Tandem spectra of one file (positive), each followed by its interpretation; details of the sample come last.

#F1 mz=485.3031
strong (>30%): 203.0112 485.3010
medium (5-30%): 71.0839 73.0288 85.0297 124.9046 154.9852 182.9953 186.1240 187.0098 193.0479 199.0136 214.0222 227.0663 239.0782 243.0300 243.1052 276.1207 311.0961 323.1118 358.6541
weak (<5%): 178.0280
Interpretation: Small ions: 73.0288 C3H5O2+. It comes off at 25.5 min.

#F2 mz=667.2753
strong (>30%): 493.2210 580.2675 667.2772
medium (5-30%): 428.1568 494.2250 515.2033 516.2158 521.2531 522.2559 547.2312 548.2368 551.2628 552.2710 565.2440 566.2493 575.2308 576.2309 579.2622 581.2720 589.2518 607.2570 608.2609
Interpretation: Ion formula probably C37H39N4O8+. The call may need more than this one scan. Estimated probability 0.54. It comes off at 25.4 min.
Fragment ions: 428.1568: C22H24N2O7+•; 516.2158: C34H30NO4+; 548.2368: C30H34N3O7+; 565.2440: C33H33N4O5+; 575.2308: C36H33NO6+•; 576.2309: C31H34N3O8+ (C6H5N lost); 579.2622: C36H37NO6+•; 580.2675: C36H38NO6+ (CHN3O2 lost); 589.2518: C33H37N2O8+ (C4H2N2 lost); 667.2772: precursor

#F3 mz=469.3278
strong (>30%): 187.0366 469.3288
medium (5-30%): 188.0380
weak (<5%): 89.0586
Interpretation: Ion formula probably C30H45O4+. A better scan would help confirm this. Much of the strong signal is not assigned to this ion. It comes off at 25.5 min.

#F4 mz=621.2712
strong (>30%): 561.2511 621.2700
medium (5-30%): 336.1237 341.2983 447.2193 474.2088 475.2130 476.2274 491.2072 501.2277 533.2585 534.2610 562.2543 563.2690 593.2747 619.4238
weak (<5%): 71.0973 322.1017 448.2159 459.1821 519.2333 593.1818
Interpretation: Ion formula probably C36H37N4O6+. A better scan would help confirm this. It comes off at 25.3 min.

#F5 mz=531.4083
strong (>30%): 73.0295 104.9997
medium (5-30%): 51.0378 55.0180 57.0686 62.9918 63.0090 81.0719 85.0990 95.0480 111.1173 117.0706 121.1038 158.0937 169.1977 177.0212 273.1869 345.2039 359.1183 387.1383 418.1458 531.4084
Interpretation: Ion formula C30H59O5S+; adduct and structure open. A better scan would help confirm this. It comes off at 25.4 min.

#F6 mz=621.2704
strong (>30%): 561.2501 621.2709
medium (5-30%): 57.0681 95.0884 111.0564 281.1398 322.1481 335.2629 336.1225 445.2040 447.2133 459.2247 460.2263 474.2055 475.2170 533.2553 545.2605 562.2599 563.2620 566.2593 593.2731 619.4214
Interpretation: Ion formula probably C36H37N4O6+. A better scan would help confirm this. It comes off at 25.3 min.

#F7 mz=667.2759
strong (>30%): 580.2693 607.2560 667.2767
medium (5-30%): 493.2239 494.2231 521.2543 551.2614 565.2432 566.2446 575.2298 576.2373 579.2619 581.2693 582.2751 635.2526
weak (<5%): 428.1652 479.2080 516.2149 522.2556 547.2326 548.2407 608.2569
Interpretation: Neutral losses: CH4O to 635.2526, C2H4O2 to 607.2560. It comes off at 25.5 min.

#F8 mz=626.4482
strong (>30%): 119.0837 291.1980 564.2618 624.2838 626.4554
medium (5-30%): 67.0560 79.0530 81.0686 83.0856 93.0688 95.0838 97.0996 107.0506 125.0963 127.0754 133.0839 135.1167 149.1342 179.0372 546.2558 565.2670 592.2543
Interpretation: Small ions: 135.1167 C10H15+, 127.0754 C7H11O2+, 125.0963 C8H13O+, 83.0856 C6H11+. It comes off at 25.4 min.

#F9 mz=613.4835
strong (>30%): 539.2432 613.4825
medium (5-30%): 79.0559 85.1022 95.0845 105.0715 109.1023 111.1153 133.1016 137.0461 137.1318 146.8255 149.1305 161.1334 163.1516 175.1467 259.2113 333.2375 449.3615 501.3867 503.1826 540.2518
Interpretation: Ion formula probably C39H65O5+. A better scan would help confirm this. Much of the strong signal is not assigned to this ion. It comes off at 25.2 min.

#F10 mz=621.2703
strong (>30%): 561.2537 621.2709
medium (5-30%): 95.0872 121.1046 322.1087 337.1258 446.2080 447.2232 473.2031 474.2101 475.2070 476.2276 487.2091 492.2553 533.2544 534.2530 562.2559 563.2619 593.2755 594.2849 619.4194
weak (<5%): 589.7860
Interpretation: Neutral losses: CO to 593.2755. It comes off at 25.3 min.

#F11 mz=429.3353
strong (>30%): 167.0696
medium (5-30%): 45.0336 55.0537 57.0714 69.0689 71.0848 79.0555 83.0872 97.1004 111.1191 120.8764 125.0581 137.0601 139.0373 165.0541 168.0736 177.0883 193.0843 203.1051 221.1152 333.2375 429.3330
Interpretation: Ion formula probably C28H45O3+. Estimated probability 0.84. It comes off at 25.2 min.
Fragment ions: 45.0336: C2H5O+; 55.0537: C4H7+; 69.0689: C5H9+; 71.0848: C5H11+; 97.1004: C7H13+; 137.0601: C8H9O2+; 165.0541: C9H9O3+; 167.0696: C9H11O3+; 429.3330: precursor

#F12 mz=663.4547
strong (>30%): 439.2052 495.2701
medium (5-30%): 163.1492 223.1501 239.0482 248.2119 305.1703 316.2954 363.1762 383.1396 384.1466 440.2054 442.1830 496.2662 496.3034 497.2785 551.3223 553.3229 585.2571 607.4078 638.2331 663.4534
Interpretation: Ion formula C42H64O4P+; adduct and structure open. A better scan would help confirm this. It comes off at 25.1 min.

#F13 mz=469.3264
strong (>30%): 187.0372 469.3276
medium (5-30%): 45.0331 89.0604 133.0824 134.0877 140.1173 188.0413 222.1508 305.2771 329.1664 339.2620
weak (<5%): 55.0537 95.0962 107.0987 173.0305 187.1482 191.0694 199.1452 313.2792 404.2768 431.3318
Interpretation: Ion formula probably C28H46NaO4+. This ion alone may not settle the call. It comes off at 25.4 min.

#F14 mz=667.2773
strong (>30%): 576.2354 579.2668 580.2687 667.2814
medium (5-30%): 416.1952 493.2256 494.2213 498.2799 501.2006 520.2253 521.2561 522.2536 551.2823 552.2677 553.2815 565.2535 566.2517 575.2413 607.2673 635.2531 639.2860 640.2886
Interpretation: Neutral losses: CH4O to 635.2531. It comes off at 25.4 min.

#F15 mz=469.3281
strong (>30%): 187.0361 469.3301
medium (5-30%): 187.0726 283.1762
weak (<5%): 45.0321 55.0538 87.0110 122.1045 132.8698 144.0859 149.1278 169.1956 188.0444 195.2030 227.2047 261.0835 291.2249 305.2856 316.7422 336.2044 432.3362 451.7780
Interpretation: Ion formula probably C30H45O4+. A better scan would help confirm this. Much of the strong signal is not assigned to this ion. It comes off at 25.4 min.

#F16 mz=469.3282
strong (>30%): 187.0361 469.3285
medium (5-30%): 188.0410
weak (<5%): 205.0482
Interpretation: Ion formula probably C30H45O4+. A better scan would help confirm this. Much of the strong signal is not assigned to this ion. It comes off at 25.5 min.

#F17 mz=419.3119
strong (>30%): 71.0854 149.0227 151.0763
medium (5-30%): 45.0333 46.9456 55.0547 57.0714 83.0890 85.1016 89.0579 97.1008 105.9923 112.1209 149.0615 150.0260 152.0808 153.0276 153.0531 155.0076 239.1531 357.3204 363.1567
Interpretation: Ion formula probably C24H44NaO4+. It comes off at 25.1 min.

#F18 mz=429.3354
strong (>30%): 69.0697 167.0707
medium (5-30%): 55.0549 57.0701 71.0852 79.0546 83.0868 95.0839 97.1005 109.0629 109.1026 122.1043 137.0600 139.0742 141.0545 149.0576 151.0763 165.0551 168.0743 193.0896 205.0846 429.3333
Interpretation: Ion formula probably C28H45O3+. Estimated probability 0.85. It comes off at 25.2 min.
Fragment ions: 55.0549: C4H7+; 57.0701: C4H9+; 69.0697: C5H9+; 71.0852: C5H11+; 79.0546: C6H7+; 97.1005: C7H13+; 137.0600: C8H9O2+; 139.0742: C8H11O2+; 141.0545: C7H9O3+; 165.0551: C9H9O3+; 167.0707: C9H11O3+; 205.0846: C12H13O3+; 429.3333: precursor

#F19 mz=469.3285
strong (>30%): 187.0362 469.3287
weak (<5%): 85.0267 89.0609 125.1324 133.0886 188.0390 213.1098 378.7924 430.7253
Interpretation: Ion formula probably C30H45O4+. A better scan would help confirm this. Much of the strong signal is not assigned to this ion. It comes off at 25.5 min.

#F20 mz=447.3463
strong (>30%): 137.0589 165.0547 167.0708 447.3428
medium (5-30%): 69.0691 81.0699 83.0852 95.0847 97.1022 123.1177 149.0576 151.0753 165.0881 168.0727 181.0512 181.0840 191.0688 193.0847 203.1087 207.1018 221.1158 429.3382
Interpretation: Ion formula C28H47O4+; adduct and structure open. A better scan would help confirm this. Estimated probability 0.91. It comes off at 25.4 min.
Fragment ions: 69.0691: C5H9+; 81.0699: C6H9+; 83.0852: C6H11+; 95.0847: C7H11+; 137.0589: C8H9O2+; 151.0753: C9H11O2+; 165.0547: C9H9O3+; 167.0708: C9H11O3+; 193.0847: C11H13O3+; 207.1018: C12H15O3+; 221.1158: C13H17O3+; 447.3428: precursor

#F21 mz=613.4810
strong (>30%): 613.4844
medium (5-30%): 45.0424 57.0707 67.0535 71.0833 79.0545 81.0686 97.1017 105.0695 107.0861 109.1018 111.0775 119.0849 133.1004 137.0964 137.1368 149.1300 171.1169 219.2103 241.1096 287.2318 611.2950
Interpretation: Ion formula C39H65O5+; adduct and structure open. It comes off at 25.1 min.

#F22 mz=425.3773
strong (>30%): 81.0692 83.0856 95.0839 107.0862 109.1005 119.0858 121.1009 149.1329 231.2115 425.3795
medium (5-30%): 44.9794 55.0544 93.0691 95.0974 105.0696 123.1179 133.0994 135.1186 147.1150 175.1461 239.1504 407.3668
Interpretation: Neutral losses: H2O to 407.3668. Small ions: 121.1009 C9H13+, 119.0858 C9H11+, 109.1005 C8H13+, 105.0696 C8H9+, 93.0691 C7H9+, 83.0856 C6H11+, 81.0692 C6H9+, 55.0544 C4H7+. It comes off at 25.3 min.

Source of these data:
Organism: Nepenthes x ventrata
Acquired on: Bruker Daltonics maXis series
Preparation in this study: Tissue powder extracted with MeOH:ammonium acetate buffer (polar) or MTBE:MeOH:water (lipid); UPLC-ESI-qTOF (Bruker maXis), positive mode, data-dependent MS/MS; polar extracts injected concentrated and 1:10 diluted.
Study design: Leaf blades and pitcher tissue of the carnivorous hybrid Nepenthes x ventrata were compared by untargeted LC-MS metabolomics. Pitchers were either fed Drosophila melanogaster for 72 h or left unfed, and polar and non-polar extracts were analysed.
Sample metadata: extract: polar (methanol buffer); treatment: fed Drosophila melanogaster; method: concentrated injection, positive mode; time: 72 h; material: leaf blade
Dataset: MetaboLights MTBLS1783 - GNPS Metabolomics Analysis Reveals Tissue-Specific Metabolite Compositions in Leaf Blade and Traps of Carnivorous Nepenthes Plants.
Tags: GNPS Metabolomics MetaboLights
Repository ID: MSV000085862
